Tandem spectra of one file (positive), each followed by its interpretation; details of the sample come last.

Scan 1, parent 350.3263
151.097:999[C6H15O4+ (C13H29N lost)] 89.060:843 85.102:225[C6H13+] 133.086:206 333.300:126[C19H41O4+ (NH3 lost)] 107.071:54[C4H11O3+] 277.180:24
ID: Tentatively 2-[2-(2-tridecoxyethoxy)ethoxy]ethanol, CCCCCCCCCCCCCOCCOCCOCCO or a related isomer (C19H40O4, [M+NH4]+). Class: Organooxygen compounds. (p = 0.57). tR 657 s.
Ranked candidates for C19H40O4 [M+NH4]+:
- 2-[2-(2-tridecoxyethoxy)ethoxy]ethanol, CCCCCCCCCCCCCOCCOCCOCCO, p=0.57
- other, p=0.43

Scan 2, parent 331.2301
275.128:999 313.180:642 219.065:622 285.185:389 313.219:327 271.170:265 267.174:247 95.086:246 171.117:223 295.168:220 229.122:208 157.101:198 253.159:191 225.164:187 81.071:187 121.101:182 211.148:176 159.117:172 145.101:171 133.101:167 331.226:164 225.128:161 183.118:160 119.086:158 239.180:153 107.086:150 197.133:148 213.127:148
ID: Small ions: 121.101 C9H13+, 119.086 C9H11+, 107.086 C8H11+, 95.086 C7H11+, 81.071 C6H9+. No confident formula. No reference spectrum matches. tR 592 s.

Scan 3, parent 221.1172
221.117:999[precursor] 137.060:427[C8H9O2+ (C5H8O lost)] 165.055:406[C9H9O3+ (C4H8 lost)] 123.117:251[C9H15+ (C4H2O3 lost)] 165.091:236[C10H13O2+ (C3H4O lost)] 83.086:228[C6H11+ (C7H6O3 lost)] 193.122:202[C12H17O2+ (CO lost)] 161.096:146[C11H13O+ (C2H4O2 lost)] 179.107:112[C11H15O2+ (C2H2O lost)] 151.076:105[C9H11O2+ (C4H6O lost)] 175.112:94[C12H15O+ (CH2O2 lost)] 133.101:90[C10H13+ (C3H4O3 lost)] 119.086:88[C9H11+ (C4H6O3 lost)] 147.081:83[C10H11O+ (C3H6O2 lost)] 111.044:81[C6H7O2+ (C7H10O lost)] 147.116:80[C11H15+ (C2H2O3 lost)] 151.111:73[C10H15O+ (C3H2O2 lost)] 85.029:71[C4H5O2+ (C9H12O lost)] 125.060:69[C7H9O2+ (C6H8O lost)] 137.096:64[C9H13O+ (C4H4O2 lost)] 203.143:63 95.086:61[C7H11+ (C6H6O3 lost)] 161.132:58 97.101:56[C7H13+ (C6H4O3 lost)] 81.070:54[C6H9+ (C7H8O3 lost)] 175.147:53 105.070:49[C8H9+ (C5H8O3 lost)] 123.081:48[C8H11O+ (C5H6O2 lost)]
ID: Composition C13H17O3+; not identified further. A better scan would help confirm this. (p = 0.97). tR 611 s.

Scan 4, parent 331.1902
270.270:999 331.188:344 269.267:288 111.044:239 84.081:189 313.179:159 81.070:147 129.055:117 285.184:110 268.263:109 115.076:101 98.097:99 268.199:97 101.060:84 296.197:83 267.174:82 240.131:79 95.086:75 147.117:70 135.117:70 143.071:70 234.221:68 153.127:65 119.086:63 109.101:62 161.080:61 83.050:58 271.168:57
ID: Small ions: 153.127 C10H17O+, 143.071 C7H11O3+, 135.117 C10H15+, 129.055 C6H9O3+, 119.086 C9H11+, 115.076 C6H11O2+, 111.044 C6H7O2+, 109.101 C8H13+, 101.060 C5H9O2+, 98.097 C6H12N+, 95.086 C7H11+, 84.081 C5H10N+, 83.050 C5H7O+, 81.070 C6H9+. Often a marker: 84.081 (lysine or pipecolate immonium); isomers are possible. No confident formula. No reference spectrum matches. tR 580 s.

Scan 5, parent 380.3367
89.060:999 133.086:430 195.123:340[C8H19O5+ (C12H27N lost)] 363.311:334[C20H43O5+ (NH3 lost)] 85.102:165[C6H13+] 177.113:91 151.097:60[C6H15O4+] 107.071:43[C4H11O3+] 257.247:34 111.118:23 95.086:20
ID: Likely 3,6,9,12-Tetraoxatetracosan-1-ol, CCCCCCCCCCCCOCCOCCOCCOCCO or a close isomer (C20H42O5, [M+NH4]+). (p = 0.83). tR 656 s.
Ranked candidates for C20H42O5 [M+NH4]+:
- 3,6,9,12-Tetraoxatetracosan-1-ol, CCCCCCCCCCCCOCCOCCOCCOCCO, p=0.83
- 2-[2-[2-[2-(3-methylundecoxy)ethoxy]ethoxy]ethoxy]ethanol, CCCCCCCCC(C)CCOCCOCCOCCOCCO, p=0.06
- other, p=0.11

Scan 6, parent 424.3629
149.023:999 89.060:802 133.086:454 407.338:206[C22H47O6+ (NH3 lost)] 239.149:189[C10H23O6+ (C12H27N lost)] 85.102:122[C6H13+] 111.117:95[C8H15+] 167.034:80 177.112:65 129.128:48[C8H17O+] 97.102:40[C7H13+] 257.249:36 221.117:32 151.096:30 195.123:29 113.133:28 424.360:26[precursor] 109.102:22 81.071:22 107.071:20 406.279:20
ID: Composition C22H50NO6+; not identified further. (p = 0.99). tR 655 s.

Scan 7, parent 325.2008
209.117:999[C12H17O3+ (C6H12O2 lost)] 237.112:902[C13H17O4+ (C5H12O lost)] 269.138:177[C14H21O5+ (C4H8 lost)] 153.055:85[C8H9O3+ (C10H20O2 lost)] 191.107:65[C12H15O2+ (C6H14O3 lost)] 293.177:62 111.044:56[C6H7O2+] 121.102:42[C9H13+] 142.939:41 181.049:41[C9H9O4+ (C9H20O lost)] 145.102:33 171.117:31 115.039:30 307.167:30 81.070:29 119.086:29 159.117:29 181.122:29 163.112:28 223.149:27 149.096:26 107.086:25 133.101:24 177.091:24 157.101:24 279.174:24 265.123:24 105.070:23
ID: Likely formula C18H28O5 ([M+H]+, ion C18H29O5+). (p = 0.82). tR 607 s.

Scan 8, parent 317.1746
317.175:999[precursor] 299.164:652[C19H23O3+ (H2O lost)] 271.169:563[C18H23O2+ (CH2O2 lost)] 257.154:335[C17H21O2+ (C2H4O2 lost)] 253.159:267[C18H21O+ (CH2O2 + H2O lost)] 211.148:234[C16H19+ (C3H6O4 lost)] 281.154:220[C19H21O2+ (2 H2O lost)] 173.096:205 145.101:199[C11H13+ (C8H12O4 lost)] 157.101:184 225.163:180 299.201:178 171.117:176[C13H15+ (C6H10O4 lost)] 119.086:162[C9H11+ (C10H14O4 lost)] 183.117:159[C14H15+ (C5H10O4 lost)] 239.143:159[C17H19O+ (C2H6O3 lost)] 197.132:153[C15H17+ (C4H8O4 lost)] 169.101:151[C13H13+ (C6H12O4 lost)] 133.101:150[C10H13+ (C9H12O4 lost)] 211.113:146[C15H15O+ (C4H10O3 lost)] 95.086:144[C7H11+] 185.133:142[C14H17+ (C5H8O4 lost)] 107.086:138[C8H11+] 159.117:138[C12H15+ (C7H10O4 lost)] 243.139:130[C16H19O2+ (C3H6O2 lost)] 225.127:129[C16H17O+ (C3H8O3 lost)] 105.071:128[C8H9+] 257.118:125[C16H17O3+ (C3H8O lost)]
ID: Likely formula C19H24O4 ([M+H]+, ion C19H25O4+). (p = 0.74). tR 554 s.

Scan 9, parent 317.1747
317.175:999[precursor] 299.164:583 271.169:541[C18H23O2+ (CH2O2 lost)] 299.200:384 257.154:314[C17H21O2+ (C2H4O2 lost)] 133.101:257[C10H13+ (C9H12O4 lost)] 215.143:245[C15H19O+ (C4H6O3 lost)] 183.117:245[C14H15+ (C5H10O4 lost)] 211.148:245[C16H19+ (C3H6O4 lost)] 271.205:240 253.159:237[C18H21O+ (CH2O2 + H2O lost)] 197.132:234[C15H17+ (C4H8O4 lost)] 171.117:211[C13H15+ (C6H10O4 lost)] 109.102:200[C8H13+] 107.086:193[C8H11+] 159.118:192[C12H15+ (C7H10O4 lost)] 255.175:190[C18H23O+ (CH2O3 lost)] 225.163:188 169.101:186[C13H13+ (C6H12O4 lost)] 161.096:185[C11H13O+ (C8H12O3 lost)] 281.154:185[C19H21O2+ (2 H2O lost)] 157.102:183 239.143:181[C17H19O+ (C2H6O3 lost)] 215.108:179[C14H15O2+ (C5H10O2 lost)] 95.086:175[C7H11+] 145.101:172[C11H13+ (C8H12O4 lost)] 119.086:171[C9H11+ (C10H14O4 lost)] 173.096:170
ID: Likely formula C19H24O4 ([M+H]+, ion C19H25O4+). (p = 0.73). tR 573 s.

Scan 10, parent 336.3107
151.097:999[C6H15O4+ (C12H27N lost)] 89.060:933 133.086:212 85.102:120[C6H13+] 319.285:84[C18H39O4+ (NH3 lost)] 107.071:53[C4H11O3+] 117.055:31
ID: Likely Triethylene Glycol Monododecyl Ether, CCCCCCCCCCCCOCCOCCOCCO or a close isomer (C18H38O4, [M+NH4]+). Class: Organooxygen compounds. (p = 0.72). tR 648 s.
Ranked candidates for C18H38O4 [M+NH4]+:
- Triethylene Glycol Monododecyl Ether, CCCCCCCCCCCCOCCOCCOCCO, p=0.72
- 2-[2-[2-(10-methylundecoxy)ethoxy]ethoxy]ethanol, CC(C)CCCCCCCCCOCCOCCOCCO, p=0.06
- 2-[2-[2-(3-methylundecoxy)ethoxy]ethoxy]ethanol, CCCCCCCCC(C)CCOCCOCCOCCO, p=0.05
- 2-[2-[2-(9-methylundecoxy)ethoxy]ethoxy]ethanol, CCC(C)CCCCCCCCOCCOCCOCCO, p=0.04
- 2-[2-[2-(5-methylundecoxy)ethoxy]ethoxy]ethanol, CCCCCCC(C)CCCCOCCOCCOCCO, p=0.03
- other, p=0.10

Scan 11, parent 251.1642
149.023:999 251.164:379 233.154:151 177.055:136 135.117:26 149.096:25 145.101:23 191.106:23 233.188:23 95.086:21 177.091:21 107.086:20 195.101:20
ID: Likely formula C15H22O3 ([M+H]+, ion C15H23O3+). Some main peaks are unassigned, so the spectrum may be mixed. tR 604 s.

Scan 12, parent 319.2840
89.060:999 151.096:279[C6H15O4+ (C12H24 lost)] 133.086:197 85.102:169[C6H13+] 95.086:70[C7H11+] 107.071:58[C4H11O3+] 301.216:53 107.086:52[C8H11+] 283.206:42 119.086:42[C9H11+] 81.071:40[C6H9+] 109.102:39 97.102:37 263.165:36 175.058:33 157.102:32 245.136:31 123.117:31 301.252:31 145.101:29 121.102:28 133.101:28 83.086:28 135.081:27 93.071:26 209.134:24 97.066:24 175.148:23
ID: Likely Triethylene Glycol Monododecyl Ether, CCCCCCCCCCCCOCCOCCOCCO or a close isomer (C18H38O4, [M+H]+). Class: Organooxygen compounds. (p = 0.77). tR 656 s.
Ranked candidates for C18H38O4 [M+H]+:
- Triethylene Glycol Monododecyl Ether, CCCCCCCCCCCCOCCOCCOCCO, p=0.77
- other, p=0.23

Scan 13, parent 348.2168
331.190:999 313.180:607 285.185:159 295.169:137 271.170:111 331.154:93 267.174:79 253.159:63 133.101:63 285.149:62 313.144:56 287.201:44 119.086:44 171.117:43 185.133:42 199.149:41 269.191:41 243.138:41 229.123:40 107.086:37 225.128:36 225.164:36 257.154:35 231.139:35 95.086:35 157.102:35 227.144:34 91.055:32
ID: Likely formula C20H26O4 ([M+NH4]+, ion C20H30NO4+). tR 556 s.

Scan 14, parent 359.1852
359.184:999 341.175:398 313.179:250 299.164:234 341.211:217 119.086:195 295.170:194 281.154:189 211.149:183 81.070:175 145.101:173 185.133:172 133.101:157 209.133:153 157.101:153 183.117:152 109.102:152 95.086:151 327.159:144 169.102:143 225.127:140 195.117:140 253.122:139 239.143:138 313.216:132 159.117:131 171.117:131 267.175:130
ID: Precursor loses C2H4O2 to 299.164, CH2O2 + H2O to 295.170. Small ions: 169.102 C13H13+, 159.117 C12H15+, 133.101 C10H13+, 119.086 C9H11+, 109.102 C8H13+, 95.086 C7H11+, 81.070 C6H9+. No confident formula. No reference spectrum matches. tR 556 s.

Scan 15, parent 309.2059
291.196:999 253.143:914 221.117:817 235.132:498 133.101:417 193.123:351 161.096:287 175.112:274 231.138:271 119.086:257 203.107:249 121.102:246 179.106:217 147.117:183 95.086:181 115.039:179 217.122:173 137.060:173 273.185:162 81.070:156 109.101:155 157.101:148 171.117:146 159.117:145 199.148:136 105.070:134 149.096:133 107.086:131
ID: Precursor loses H2O to 291.196, 2 H2O to 273.185, C4H8 to 253.143. Small ions: 159.117 C12H15+, 149.096 C10H13O+, 147.117 C11H15+, 133.101 C10H13+, 121.102 C9H13+, 119.086 C9H11+, 115.039 C5H7O3+, 109.101 C8H13+, 107.086 C8H11+, 105.070 C8H9+, 95.086 C7H11+, 81.070 C6H9+. No confident formula. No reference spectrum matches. tR 606 s.

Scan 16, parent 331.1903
98.985:999 331.190:976[precursor] 313.179:470 285.185:333[C19H25O2+ (CH2O2 lost)] 149.096:199[C10H13O+ (C10H14O3 lost)] 271.169:158 267.174:148[C19H23O+ (CH2O2 + H2O lost)] 159.117:146[C12H15+ (C8H12O4 lost)] 295.170:132[C20H23O2+ (2 H2O lost)] 133.101:121[C10H13+ (C10H14O4 lost)] 183.117:121[C14H15+ (C6H12O4 lost)] 171.117:114[C13H15+ (C7H12O4 lost)] 157.102:110 225.164:109[C17H21+ (C3H6O4 lost)] 271.135:109[C17H19O3+ (C3H8O lost)] 95.086:107[C7H11+] 197.132:107[C15H17+ (C5H10O4 lost)] 119.086:106[C9H11+] 107.086:103[C8H11+] 285.149:100[C18H21O3+ (C2H6O lost)] 145.101:99[C11H13+ (C9H14O4 lost)] 185.132:98[C14H17+ (C6H10O4 lost)] 229.123:95[C15H17O2+ (C5H10O2 lost)] 253.159:92[C18H21O+ (C2H6O3 lost)] 211.148:89[C16H19+ (C4H8O4 lost)] 313.144:88 123.081:88[C8H11O+] 105.070:86[C8H9+]
ID: Composition C20H27O4+; not identified further. (p = 1.00). tR 559 s.

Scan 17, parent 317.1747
317.174:999[precursor] 240.110:354 299.165:324[C19H23O3+ (H2O lost)] 271.170:310[C18H23O2+ (CH2O2 lost)] 257.153:152 253.159:140[C18H21O+ (CH2O2 + H2O lost)] 159.117:139[C12H15+ (C7H10O4 lost)] 197.133:119[C15H17+ (C4H8O4 lost)] 187.112:119[C13H15O+ (C6H10O3 lost)] 171.116:118[C13H15+ (C6H10O4 lost)] 239.143:118[C17H19O+ (C2H6O3 lost)] 183.118:115[C14H15+ (C5H10O4 lost)] 225.164:109[C17H21+ (C2H4O4 lost)] 281.153:107 145.101:103[C11H13+ (C8H12O4 lost)] 211.148:101[C16H19+ (C3H6O4 lost)] 239.106:99 121.102:97[C9H13+ (C10H12O4 lost)] 119.086:97[C9H11+ (C10H14O4 lost)] 215.108:97[C14H15O2+ (C5H10O2 lost)] 157.101:90 107.086:89[C8H11+] 185.133:89[C14H17+ (C5H8O4 lost)] 133.102:86[C10H13+ (C9H12O4 lost)] 211.112:86[C15H15O+ (C4H10O3 lost)] 161.096:86[C11H13O+ (C8H12O3 lost)] 243.139:86[C16H19O2+ (C3H6O2 lost)] 219.113:84
ID: Likely formula C19H24O4 ([M+H]+, ion C19H25O4+). (p = 0.74). tR 549 s.

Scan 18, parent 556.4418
89.060:999[C4H9O2+] 133.086:746[C6H13O3+] 371.228:321[C16H35O9+ (C12H27N lost)] 177.112:266[C8H17O4+] 221.139:48[C10H21O5+] 327.201:40 85.102:35 87.045:32 283.176:26 107.071:25 239.149:22
ID: Likely Octaethylene glycol monododecyl ether, CCCCCCCCCCCCOCCOCCOCCOCCOCCOCCOCCOCCO or a close isomer (C28H58O9, [M+NH4]+). Class: Organooxygen compounds. (p = 0.74). tR 634 s.
Ranked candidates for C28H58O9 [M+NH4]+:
- Octaethylene glycol monododecyl ether, CCCCCCCCCCCCOCCOCCOCCOCCOCCOCCOCCOCCO, p=0.74
- other, p=0.26

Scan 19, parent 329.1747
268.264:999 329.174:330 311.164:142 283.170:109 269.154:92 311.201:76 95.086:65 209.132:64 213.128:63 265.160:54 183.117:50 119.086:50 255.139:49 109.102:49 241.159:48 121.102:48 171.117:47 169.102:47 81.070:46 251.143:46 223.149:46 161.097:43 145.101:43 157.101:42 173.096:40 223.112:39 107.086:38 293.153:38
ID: Composition C20H25O4+; not identified further. Some main peaks are unassigned, so the spectrum may be mixed. tR 589 s.

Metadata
Source given for the study: environmental samples
Acquired on: Q Exactive
Study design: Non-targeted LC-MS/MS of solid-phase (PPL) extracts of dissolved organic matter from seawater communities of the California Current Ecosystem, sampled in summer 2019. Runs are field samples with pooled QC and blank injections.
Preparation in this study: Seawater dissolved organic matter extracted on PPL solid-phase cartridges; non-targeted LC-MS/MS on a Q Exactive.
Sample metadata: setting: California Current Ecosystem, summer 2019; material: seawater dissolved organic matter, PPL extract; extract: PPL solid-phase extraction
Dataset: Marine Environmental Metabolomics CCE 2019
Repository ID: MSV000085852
